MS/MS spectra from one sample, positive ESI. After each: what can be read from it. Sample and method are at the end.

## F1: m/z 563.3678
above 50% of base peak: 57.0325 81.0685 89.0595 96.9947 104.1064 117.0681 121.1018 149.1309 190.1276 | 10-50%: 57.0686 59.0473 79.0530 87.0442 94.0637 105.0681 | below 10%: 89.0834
Fragments with one fitting formula: 121.1018 C9H13+, 104.1064 C5H14NO+, 89.0595 C4H9O2+, 87.0442 C4H7O2+. Often a marker: 104.1064 (choline), 89.0595 (polyethylene glycol unit); isomers are possible. Eluted at 56 s.

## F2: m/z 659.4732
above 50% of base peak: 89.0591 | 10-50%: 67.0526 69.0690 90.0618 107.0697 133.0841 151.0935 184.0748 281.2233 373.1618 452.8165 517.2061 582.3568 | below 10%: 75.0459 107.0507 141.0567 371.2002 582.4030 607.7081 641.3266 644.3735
Fragments with one fitting formula: 107.0697 C4H11O3+, 89.0591 C4H9O2+, 69.0690 C5H9+. Often a marker: 89.0591 (polyethylene glycol unit); isomers are possible. Eluted at 56 s.

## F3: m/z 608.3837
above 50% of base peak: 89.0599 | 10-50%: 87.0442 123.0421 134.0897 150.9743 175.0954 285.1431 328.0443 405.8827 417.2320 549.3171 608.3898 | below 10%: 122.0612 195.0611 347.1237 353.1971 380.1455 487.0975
[M+NH4]+ of C26H54O14, probably HO-PEG13-OH, OCCOCCOCCOCCOCCOCCOCCOCCOCCOCCOCCOCCOCCO. Estimated probability 0.83. Eluted at 57 s.
Chance of each structure for C26H54O14 [M+NH4]+: HO-PEG13-OH, OCCOCCOCCOCCOCCOCCOCCOCCOCCOCCOCCOCCOCCO (0.83); none of these (0.17)
Peak formulas, by exact mass: 87.0442 C4H7O2+; 89.0599 C4H9O2+; 175.0954 C8H15O4+; 417.2320 C17H37O11+ (loss of C9H21NO3); 608.3898 C26H58NO14+ (precursor)

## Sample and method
Source: Tunicata
MS platform: 6545 Q-TOF LC/MS
Preparation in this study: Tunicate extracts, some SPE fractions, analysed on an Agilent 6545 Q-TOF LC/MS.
Method: Agilent 6545 Q-TOF LC/MS
Material: tunicate
Data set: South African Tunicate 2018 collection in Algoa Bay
